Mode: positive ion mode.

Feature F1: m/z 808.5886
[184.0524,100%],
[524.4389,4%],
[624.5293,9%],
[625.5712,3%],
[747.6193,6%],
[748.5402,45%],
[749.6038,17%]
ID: Tentative composition C46H83NO8P+. A better scan would help confirm this. Eluted at 19.7 min.

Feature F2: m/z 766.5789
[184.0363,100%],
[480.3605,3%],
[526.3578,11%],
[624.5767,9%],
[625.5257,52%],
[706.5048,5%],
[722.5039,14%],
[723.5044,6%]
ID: Tentative composition C44H81NO7P+. A better scan would help confirm this. Eluted at 19.8 min.

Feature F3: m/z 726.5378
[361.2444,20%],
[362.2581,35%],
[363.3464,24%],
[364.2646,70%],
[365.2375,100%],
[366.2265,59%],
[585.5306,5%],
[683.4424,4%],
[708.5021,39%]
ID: Tentative composition C41H75NO7P+. The selected precursor is its M+2 isotope peak. Eluted at 20.4 min.

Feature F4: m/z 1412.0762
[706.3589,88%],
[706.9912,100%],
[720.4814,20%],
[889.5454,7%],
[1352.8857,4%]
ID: Tentative composition C76H153N2O16P2+. This ion alone may not settle the call. Some main peaks are unassigned, so the spectrum may be mixed. Eluted at 18.4 min.

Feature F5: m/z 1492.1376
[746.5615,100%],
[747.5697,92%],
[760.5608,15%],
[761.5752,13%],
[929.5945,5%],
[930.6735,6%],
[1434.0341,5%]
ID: Tentative composition C82H161N2O16P2+. This ion alone may not settle the call. Some main peaks are unassigned, so the spectrum may be mixed. Eluted at 19.7 min.

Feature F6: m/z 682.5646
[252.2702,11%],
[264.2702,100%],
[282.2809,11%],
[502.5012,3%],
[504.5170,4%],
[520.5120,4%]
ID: Likely the lipid HexCer 34:1;O2 (C40H77NO8, [M+H-H2O]+). Eluted at 19.2 min.
Assigned peaks: 520.5120 C34H66NO2+ (loss of C6H10O5); 504.5170 C34H66NO+ (loss of C6H10O6); 282.2809 C18H36NO+; 264.2702 C18H34N+; 252.2702 C17H34N+

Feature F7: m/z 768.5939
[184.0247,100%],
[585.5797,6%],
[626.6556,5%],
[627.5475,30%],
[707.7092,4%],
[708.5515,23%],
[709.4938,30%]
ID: Tentative composition C44H83NO7P+. A better scan would help confirm this. Eluted at 20.2 min.

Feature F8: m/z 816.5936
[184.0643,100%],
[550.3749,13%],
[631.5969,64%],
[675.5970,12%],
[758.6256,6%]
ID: Tentative composition C48H83NO7P+. A better scan would help confirm this. Eluted at 19.5 min.

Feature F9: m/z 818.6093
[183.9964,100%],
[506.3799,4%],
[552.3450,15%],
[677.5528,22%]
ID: Tentative composition C48H85NO7P+. Eluted at 20.1 min.

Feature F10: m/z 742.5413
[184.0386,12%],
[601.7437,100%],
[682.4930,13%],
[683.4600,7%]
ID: Tentative composition C41H77NO8P+. A better scan would help confirm this. Some main peaks are unassigned, so the spectrum may be mixed. Eluted at 20.1 min.

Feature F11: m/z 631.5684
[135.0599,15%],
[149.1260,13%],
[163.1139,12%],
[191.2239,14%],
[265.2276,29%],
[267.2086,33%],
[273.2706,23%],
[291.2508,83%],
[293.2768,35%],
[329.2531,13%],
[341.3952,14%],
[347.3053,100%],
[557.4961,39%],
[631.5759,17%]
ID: Ion formula C41H75O4+; adduct and structure open. A better scan would help confirm this. Some main peaks are unassigned, so the spectrum may be mixed. Eluted at 19.1 min.

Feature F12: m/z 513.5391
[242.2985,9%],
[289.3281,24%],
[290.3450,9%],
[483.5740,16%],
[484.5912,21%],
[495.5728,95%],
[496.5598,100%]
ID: Reads as inorganic or metal-containing ion. A better scan would help confirm this. Eluted at 20.0 min.

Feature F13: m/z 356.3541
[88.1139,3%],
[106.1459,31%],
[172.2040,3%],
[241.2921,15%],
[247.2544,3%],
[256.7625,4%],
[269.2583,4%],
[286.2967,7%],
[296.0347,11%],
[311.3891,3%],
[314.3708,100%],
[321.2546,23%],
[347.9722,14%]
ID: Ion formula C22H46NO2+; adduct and structure open. Some main peaks are unassigned, so the spectrum may be mixed. Eluted at 20.2 min.

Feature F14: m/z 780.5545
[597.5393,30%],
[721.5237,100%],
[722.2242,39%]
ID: Tentative composition C42H80NNaO8P+. Eluted at 18.9 min.

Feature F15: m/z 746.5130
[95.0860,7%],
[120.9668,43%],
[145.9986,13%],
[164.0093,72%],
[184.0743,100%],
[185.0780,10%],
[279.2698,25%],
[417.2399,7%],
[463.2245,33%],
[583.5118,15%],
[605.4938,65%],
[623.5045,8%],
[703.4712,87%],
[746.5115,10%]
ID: Tentative composition C41H74NNaO7P+. Class: Glycerophospholipids. A better scan would help confirm this. Eluted at 20.3 min.
Assigned peaks: 746.5115 C41H74NNaO7P+ (precursor); 703.4712 C39H69NaO7P+ (loss of C2H5N); 605.4938 C39H66NaO3+ (loss of C2H8NO4P); 583.5118 C39H67O3+ (loss of C2H7NNaO4P); 463.2245 C23H37NaO6P+; 417.2399 C19H39NaO6P+; 279.2698 C19H35O+; 164.0093 C2H8NNaO4P+; 145.9986 C2H6NNaO3P+; 95.0860 C7H11+

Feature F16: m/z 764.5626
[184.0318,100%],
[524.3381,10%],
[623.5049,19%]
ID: Tentative composition C44H79NO7P+. This ion alone may not settle the call. Eluted at 18.6 min.

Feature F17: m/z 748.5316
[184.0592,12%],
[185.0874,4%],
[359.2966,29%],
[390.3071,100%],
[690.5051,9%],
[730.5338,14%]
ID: Tentatively the lipid PE 38:5 (C43H76NO8P, [M+H-H2O]+). Eluted at 19.2 min.
Assigned peaks: 359.2966 C24H39O2+

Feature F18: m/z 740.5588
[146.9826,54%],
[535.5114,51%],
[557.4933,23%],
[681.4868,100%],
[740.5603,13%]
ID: Tentatively the lipid PC O-32:1 (C40H80NO7P, [M+Na]+). Eluted at 20.0 min.
Assigned peaks: 740.5603 C40H80NNaO7P+ (precursor); 681.4868 C37H71NaO7P+ (loss of C3H9N); 557.4933 C35H66NaO3+ (loss of C5H14NO4P); 535.5114 C35H67O3+; 146.9826 C2H5NaO4P+

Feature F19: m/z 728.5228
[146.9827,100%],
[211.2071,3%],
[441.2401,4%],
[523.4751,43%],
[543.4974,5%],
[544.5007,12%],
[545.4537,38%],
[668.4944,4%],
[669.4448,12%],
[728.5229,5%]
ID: C38H76NNaO8P+; most likely C38H76NO8P as [M+Na]+. No structure assigned. Class: Glycerophospholipids. Eluted at 18.5 min.
Assigned peaks: 728.5229 C38H76NNaO8P+ (precursor); 523.4751 C33H63O4+; 146.9827 C2H5NaO4P+

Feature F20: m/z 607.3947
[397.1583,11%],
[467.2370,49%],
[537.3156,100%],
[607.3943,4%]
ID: C38H56O4P+; most likely C38H55O4P as [M+H]+. No structure assigned. Class: Organic phosphoric acids and derivatives. Eluted at 20.1 min.
Structure candidates for C38H55O4P [M+H]+, most likely first: CCC(C)(C)c1ccc(OP(=O)(Oc2ccccc2)Oc2ccc(C(C)(C)CC)cc2C(C)(C)CC)c(C(C)(C)CC)c1 (in silico) (10%); CCC(C)(C)c1ccc(OP(=O)(Oc2ccc(C(C)(C)CC)cc2)Oc2ccc(C(C)(C)CC)cc2C(C)(C)CC)cc1 (in silico) (6%); none of these (84%)
Assigned peaks: 607.3943 C38H56O4P+ (precursor); 537.3156 C33H46O4P+ (loss of C5H10); 467.2370 C28H36O4P+ (loss of C10H20); 397.1583 C23H26O4P+

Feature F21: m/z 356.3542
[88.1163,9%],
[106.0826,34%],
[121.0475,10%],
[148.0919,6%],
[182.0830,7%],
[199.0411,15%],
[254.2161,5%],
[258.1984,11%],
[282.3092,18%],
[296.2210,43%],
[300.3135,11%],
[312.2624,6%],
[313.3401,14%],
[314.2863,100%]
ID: Tentative composition C22H46NO2+. Some main peaks are unassigned, so the spectrum may be mixed. Eluted at 18.4 min.

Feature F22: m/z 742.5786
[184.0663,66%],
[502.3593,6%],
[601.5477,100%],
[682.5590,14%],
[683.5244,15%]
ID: C42H81NO7P+; most likely C42H80NO7P as [M+H]+. No structure assigned. A better scan would help confirm this. Eluted at 20.3 min.
Assigned peaks: 682.5590 C40H77NO5P+ (loss of C2H4O2); 601.5477 C39H71NO3+•

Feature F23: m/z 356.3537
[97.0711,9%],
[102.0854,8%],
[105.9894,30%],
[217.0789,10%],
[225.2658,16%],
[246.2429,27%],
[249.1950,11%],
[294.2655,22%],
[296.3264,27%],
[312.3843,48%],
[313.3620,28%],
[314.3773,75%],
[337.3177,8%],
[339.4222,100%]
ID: Ion formula C22H46NO2+; adduct and structure open. Some main peaks are unassigned, so the spectrum may be mixed. Eluted at 19.3 min.

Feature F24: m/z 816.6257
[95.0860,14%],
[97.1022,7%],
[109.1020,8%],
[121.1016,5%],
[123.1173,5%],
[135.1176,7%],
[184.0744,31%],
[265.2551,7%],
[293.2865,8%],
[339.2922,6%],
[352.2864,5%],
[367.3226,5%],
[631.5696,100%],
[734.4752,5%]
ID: By mass alone: 135.1176 C10H15+, 121.1016 C9H13+, 109.1020 C8H13+, 97.1022 C7H13+, 95.0860 C7H11+. No confident formula. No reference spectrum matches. Eluted at 19.1 min.

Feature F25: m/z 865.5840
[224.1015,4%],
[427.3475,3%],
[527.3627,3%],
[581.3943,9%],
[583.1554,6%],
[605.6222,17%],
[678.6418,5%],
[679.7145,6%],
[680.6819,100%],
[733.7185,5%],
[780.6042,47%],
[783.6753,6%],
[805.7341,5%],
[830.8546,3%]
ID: Tentative composition C45H86O13P+. This ion alone may not settle the call. Some main peaks are unassigned, so the spectrum may be mixed. Eluted at 18.9 min.

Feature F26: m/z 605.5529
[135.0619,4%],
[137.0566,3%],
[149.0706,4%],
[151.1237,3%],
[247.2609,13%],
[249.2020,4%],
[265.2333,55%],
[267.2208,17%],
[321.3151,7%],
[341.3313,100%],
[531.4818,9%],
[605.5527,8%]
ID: Tentative composition C39H73O4+. A better scan would help confirm this. Some main peaks are unassigned, so the spectrum may be mixed. Eluted at 19.3 min.

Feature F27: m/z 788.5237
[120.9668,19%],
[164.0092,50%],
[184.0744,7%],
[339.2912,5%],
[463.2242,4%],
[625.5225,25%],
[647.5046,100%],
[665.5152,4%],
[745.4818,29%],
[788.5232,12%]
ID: Tentative composition C43H76NNaO8P+. Class: Glycerophospholipids. Eluted at 19.5 min.
Assigned peaks: 788.5232 C43H76NNaO8P+ (precursor); 745.4818 C41H71NaO8P+ (loss of C2H5N); 647.5046 C41H68NaO4+ (loss of C2H8NO4P); 625.5225 C41H69O4+ (loss of C2H7NNaO4P); 339.2912 C21H39O3+; 164.0092 C2H8NNaO4P+

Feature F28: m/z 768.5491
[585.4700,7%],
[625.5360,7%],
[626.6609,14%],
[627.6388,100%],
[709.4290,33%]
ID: Ion formula C43H77NO8P+; adduct and structure open. The selected precursor is its M+2 isotope peak. Eluted at 19.5 min.

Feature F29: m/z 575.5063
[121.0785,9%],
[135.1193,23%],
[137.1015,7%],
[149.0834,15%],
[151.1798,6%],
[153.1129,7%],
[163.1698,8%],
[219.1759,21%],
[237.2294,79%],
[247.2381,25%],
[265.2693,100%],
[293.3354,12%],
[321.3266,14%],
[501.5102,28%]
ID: Tentative composition C37H67O4+. A better scan would help confirm this. Some main peaks are unassigned, so the spectrum may be mixed. Eluted at 19.4 min.

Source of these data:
Sample origin: Homo sapiens
Instrument: LTQ Orbitrap Velos
Preparation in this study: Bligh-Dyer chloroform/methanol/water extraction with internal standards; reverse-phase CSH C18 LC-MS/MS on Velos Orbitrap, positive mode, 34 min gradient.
Sample metadata: treatment: viral protein NSP8 plasmid; material: cells; time: 48 h; strain: HEK293T
Data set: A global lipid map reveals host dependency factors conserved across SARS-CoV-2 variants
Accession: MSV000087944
